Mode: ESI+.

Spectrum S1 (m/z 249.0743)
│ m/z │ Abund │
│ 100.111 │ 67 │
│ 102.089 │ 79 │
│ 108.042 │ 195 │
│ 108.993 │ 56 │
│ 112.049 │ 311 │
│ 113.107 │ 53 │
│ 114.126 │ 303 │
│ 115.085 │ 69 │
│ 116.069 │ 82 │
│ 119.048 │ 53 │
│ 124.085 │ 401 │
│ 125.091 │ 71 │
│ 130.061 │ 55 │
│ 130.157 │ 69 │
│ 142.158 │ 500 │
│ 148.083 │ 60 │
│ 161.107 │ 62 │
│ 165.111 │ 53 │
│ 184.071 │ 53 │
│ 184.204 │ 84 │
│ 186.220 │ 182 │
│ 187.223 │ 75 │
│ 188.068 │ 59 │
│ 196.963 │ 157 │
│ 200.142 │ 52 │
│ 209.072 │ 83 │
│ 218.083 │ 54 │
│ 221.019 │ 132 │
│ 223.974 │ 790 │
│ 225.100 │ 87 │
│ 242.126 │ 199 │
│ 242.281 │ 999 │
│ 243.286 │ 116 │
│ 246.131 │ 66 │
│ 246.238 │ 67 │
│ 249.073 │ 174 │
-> Low-mass fragments fit 124.085 C6H10N3+, 116.069 C5H10NO2+, 115.085 C5H11N2O+, 113.107 C6H13N2+, 112.049 C4H6N3O+, 100.111 C6H14N+. Formula: undetermined. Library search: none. Observed at 259 s. Energy setting: 17.

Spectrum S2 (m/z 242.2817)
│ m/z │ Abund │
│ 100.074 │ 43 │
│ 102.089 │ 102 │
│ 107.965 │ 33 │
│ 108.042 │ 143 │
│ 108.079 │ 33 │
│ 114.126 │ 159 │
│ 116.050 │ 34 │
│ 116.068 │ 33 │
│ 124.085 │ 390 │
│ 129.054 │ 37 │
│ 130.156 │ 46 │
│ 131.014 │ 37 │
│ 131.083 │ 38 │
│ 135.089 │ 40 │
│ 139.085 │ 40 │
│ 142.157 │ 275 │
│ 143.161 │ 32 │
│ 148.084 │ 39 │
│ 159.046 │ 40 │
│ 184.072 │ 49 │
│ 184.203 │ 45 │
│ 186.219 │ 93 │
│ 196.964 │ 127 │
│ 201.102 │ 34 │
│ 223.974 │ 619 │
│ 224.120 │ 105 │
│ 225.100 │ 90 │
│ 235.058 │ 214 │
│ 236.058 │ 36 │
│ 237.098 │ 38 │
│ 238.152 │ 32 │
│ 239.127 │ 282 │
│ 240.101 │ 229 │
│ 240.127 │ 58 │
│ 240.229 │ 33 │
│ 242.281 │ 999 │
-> Ion formula probably C16H36N+. Some main peaks are unassigned, so the spectrum may be mixed. Observed at 260 s. Energy setting: 17.

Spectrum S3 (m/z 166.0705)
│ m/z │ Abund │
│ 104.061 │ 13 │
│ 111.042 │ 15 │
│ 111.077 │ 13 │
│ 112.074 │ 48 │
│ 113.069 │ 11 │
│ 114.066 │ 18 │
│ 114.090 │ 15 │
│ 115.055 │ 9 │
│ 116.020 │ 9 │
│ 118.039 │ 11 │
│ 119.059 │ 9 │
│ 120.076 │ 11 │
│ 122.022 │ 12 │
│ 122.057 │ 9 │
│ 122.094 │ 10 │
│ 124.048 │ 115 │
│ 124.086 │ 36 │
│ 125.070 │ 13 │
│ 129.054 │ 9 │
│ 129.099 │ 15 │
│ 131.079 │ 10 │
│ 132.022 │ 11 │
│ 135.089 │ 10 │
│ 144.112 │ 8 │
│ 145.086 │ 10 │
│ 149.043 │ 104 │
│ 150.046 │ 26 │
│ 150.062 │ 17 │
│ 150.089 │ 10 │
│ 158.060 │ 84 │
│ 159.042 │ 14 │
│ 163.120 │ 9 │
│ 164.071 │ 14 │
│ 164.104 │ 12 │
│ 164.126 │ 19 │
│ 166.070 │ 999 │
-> Ion formula probably C6H8N5O+. This scan alone may not settle the call. Observed at 262 s. Energy setting: 11.

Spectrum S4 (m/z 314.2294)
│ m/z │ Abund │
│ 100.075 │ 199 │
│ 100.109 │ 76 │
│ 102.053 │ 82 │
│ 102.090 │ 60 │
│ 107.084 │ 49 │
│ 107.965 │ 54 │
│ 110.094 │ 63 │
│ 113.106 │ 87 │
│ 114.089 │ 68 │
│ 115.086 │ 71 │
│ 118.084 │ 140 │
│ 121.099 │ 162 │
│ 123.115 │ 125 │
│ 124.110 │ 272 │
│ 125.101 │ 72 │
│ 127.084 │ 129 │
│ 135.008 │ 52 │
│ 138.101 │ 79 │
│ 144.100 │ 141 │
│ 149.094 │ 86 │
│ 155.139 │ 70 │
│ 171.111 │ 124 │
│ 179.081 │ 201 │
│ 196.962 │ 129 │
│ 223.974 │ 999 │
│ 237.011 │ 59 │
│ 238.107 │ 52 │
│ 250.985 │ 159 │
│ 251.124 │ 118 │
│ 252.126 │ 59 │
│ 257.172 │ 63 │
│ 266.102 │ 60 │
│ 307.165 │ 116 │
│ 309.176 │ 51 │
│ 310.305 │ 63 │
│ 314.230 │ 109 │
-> Low-mass fragments fit 138.101 C7H12N3+, 124.110 C8H14N+, 123.115 C9H15+, 113.106 C6H13N2+. Formula: undetermined. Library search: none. Observed at 262 s. Energy setting: 23.

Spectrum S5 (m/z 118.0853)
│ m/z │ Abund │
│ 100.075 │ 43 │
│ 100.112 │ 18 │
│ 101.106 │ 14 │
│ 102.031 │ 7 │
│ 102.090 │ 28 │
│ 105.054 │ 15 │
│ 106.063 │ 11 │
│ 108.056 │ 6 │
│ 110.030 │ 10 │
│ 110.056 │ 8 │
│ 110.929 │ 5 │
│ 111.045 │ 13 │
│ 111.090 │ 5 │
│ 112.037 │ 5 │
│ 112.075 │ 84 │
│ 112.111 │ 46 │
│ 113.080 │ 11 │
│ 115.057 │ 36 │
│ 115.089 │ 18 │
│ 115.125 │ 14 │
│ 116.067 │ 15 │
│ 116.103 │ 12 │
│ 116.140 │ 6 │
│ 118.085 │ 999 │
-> Ion formula C5H12NO2+; adduct and structure open. This scan alone may not settle the call. Observed at 263 s. Energy setting: 7.

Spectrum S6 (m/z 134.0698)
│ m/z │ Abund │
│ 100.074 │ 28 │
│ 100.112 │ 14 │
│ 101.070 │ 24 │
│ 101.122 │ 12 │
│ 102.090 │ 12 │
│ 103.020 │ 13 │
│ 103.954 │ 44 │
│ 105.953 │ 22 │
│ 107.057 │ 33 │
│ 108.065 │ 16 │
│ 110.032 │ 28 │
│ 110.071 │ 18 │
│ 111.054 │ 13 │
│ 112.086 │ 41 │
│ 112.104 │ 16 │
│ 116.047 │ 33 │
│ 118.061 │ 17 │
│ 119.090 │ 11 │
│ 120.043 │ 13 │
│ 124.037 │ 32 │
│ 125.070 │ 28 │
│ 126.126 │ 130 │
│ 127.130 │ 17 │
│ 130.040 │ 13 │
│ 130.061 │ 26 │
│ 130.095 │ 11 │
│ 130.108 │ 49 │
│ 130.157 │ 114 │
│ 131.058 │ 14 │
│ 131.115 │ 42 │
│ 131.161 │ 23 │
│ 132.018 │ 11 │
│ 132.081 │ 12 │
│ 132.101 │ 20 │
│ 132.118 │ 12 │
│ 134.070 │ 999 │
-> Formula: undetermined. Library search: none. Observed at 263 s. Energy setting: 8.

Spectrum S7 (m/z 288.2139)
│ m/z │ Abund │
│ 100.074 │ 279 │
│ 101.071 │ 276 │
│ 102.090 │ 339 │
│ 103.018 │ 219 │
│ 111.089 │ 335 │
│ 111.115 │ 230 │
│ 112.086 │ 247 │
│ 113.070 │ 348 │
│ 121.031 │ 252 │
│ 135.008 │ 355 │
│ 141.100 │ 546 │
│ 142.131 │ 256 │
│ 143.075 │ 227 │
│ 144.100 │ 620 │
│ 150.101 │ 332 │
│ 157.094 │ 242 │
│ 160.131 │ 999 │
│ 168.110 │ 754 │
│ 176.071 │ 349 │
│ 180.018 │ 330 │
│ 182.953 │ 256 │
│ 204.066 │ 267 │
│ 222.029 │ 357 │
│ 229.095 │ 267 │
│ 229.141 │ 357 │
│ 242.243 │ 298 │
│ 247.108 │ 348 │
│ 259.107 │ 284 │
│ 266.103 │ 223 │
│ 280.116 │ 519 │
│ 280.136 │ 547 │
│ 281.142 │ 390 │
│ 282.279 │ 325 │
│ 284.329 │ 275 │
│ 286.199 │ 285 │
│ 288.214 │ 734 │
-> Ion formula probably C15H30NO4+. This scan alone may not settle the call. Some main peaks are unassigned, so the spectrum may be mixed. Observed at 264 s. Energy setting: 21.

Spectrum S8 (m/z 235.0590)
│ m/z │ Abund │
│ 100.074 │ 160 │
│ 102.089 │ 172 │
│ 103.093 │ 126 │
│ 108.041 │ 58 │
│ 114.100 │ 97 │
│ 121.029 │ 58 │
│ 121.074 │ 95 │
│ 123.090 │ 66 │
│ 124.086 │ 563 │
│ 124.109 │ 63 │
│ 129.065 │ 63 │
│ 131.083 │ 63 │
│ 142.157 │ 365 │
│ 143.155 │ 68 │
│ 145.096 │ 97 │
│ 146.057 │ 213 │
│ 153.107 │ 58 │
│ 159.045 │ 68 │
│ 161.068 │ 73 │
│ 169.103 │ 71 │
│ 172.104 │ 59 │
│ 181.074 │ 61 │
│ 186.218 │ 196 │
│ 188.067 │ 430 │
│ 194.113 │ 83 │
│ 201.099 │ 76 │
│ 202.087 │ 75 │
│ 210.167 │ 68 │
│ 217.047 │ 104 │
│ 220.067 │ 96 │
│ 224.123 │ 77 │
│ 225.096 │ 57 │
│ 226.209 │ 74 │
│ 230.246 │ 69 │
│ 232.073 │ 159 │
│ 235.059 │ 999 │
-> Neutral losses: H2O to 217.047. Low-mass fragments fit 129.065 C5H9N2O2+, 124.086 C6H10N3+. Formula: undetermined. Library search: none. Observed at 266 s. Energy setting: 16.

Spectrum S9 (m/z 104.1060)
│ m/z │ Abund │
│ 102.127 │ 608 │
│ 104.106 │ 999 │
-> Ion formula probably C5H14NO+. May be an in-source fragment. Observed at 267 s. Energy setting: 6.

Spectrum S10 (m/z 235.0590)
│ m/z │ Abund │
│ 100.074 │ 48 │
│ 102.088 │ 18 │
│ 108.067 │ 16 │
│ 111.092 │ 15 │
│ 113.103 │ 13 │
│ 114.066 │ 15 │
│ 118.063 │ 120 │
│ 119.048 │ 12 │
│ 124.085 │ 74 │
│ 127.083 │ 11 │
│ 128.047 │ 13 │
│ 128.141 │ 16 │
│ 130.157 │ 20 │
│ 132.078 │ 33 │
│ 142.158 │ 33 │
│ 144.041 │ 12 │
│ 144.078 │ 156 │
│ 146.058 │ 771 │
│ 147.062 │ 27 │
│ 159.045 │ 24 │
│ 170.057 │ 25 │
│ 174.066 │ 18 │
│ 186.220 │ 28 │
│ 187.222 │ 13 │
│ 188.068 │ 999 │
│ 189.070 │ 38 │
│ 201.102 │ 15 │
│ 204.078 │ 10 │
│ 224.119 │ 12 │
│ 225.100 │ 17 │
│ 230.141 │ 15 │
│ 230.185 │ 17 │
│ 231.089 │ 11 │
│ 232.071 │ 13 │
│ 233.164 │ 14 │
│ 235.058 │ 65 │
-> Low-mass fragments fit 124.085 C6H10N3+. Formula: undetermined. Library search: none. Observed at 275 s. Energy setting: 16.

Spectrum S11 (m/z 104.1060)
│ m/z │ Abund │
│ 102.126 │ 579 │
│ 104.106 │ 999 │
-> Ion formula C5H14NO+; adduct and structure open. May be an in-source fragment. Observed at 275 s. Energy setting: 6.

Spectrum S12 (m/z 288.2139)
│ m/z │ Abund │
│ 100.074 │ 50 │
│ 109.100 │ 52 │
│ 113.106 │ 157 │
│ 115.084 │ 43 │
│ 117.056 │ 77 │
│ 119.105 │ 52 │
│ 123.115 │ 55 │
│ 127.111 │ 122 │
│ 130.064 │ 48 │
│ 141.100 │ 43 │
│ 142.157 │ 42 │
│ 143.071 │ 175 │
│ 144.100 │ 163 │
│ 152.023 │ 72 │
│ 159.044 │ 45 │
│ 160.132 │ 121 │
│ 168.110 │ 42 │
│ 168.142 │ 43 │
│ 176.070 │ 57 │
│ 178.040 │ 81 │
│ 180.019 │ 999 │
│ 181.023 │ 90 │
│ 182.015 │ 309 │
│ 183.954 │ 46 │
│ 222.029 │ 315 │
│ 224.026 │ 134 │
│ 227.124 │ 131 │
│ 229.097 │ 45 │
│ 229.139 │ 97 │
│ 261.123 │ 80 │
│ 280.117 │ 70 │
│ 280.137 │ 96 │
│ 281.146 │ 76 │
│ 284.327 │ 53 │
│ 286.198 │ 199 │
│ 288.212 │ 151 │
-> Ion formula probably C15H30NO4+. This scan alone may not settle the call. Some main peaks are unassigned, so the spectrum may be mixed. Observed at 276 s. Energy setting: 21.

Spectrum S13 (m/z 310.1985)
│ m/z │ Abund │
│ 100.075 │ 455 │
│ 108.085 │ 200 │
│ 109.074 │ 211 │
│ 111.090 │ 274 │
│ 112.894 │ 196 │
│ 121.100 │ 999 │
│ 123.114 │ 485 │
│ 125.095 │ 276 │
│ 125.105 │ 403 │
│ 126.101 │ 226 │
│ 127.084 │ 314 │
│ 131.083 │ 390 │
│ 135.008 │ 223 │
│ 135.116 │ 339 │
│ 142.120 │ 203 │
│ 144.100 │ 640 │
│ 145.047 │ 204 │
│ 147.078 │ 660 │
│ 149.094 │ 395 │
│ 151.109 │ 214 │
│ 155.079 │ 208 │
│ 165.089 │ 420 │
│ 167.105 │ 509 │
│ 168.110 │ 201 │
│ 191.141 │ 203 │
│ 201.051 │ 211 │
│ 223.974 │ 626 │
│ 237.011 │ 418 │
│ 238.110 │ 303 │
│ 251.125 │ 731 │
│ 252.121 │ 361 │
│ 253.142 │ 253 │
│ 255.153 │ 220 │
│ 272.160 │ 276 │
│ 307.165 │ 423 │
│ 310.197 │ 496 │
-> Ion formula probably C17H28NO4+. Observed at 276 s. Energy setting: 22.

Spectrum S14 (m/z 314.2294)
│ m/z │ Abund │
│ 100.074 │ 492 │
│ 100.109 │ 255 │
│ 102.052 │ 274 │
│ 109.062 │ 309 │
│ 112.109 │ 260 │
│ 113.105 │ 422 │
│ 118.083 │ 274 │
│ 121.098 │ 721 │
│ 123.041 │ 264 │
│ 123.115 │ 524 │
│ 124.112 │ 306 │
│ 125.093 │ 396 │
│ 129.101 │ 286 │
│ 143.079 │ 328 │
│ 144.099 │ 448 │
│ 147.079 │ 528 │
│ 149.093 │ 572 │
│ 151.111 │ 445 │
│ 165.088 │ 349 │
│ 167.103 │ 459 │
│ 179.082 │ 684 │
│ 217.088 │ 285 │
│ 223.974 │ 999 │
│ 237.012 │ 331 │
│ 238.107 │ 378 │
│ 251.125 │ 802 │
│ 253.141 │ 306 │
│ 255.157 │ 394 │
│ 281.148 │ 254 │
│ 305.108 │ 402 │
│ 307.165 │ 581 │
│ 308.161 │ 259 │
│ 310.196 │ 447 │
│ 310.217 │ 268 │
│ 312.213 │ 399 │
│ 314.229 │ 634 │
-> Neutral losses: C3H9N to 255.157. Low-mass fragments fit 113.105 C6H13N2+. Formula: undetermined. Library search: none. Observed at 276 s. Energy setting: 23.

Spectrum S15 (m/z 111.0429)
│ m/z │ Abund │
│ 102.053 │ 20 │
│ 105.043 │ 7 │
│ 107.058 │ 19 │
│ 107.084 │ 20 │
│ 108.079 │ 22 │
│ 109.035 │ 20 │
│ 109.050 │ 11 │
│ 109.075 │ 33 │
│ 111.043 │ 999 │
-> Ion formula C6H7O2+; adduct and structure open. May be an in-source fragment. Observed at 280 s. Energy setting: 6.

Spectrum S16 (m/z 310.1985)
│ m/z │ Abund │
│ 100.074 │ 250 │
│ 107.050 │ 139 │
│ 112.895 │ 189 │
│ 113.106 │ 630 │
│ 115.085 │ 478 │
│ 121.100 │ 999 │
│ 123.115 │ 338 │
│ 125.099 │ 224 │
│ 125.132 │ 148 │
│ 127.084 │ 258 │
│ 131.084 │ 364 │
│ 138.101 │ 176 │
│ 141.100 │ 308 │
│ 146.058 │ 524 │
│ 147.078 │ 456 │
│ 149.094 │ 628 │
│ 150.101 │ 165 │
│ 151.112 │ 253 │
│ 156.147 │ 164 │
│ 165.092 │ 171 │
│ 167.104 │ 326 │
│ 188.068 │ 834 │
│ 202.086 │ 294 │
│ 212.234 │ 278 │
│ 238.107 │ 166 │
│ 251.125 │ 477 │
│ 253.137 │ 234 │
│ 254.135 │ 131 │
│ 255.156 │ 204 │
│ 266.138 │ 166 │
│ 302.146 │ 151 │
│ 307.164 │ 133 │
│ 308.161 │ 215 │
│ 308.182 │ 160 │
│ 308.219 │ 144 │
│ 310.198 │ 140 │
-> Ion formula probably C17H28NO4+. Some main peaks are unassigned, so the spectrum may be mixed. Observed at 283 s. Energy setting: 22.

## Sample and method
Sample origin: Homo sapiens
MS platform: Agilent 6550 QTOF
Run details: method: HILIC positive mode; material: follicular fluid; clinical group: unexplained infertility; sample source: Follicular fluid; fertility status: UI
Project: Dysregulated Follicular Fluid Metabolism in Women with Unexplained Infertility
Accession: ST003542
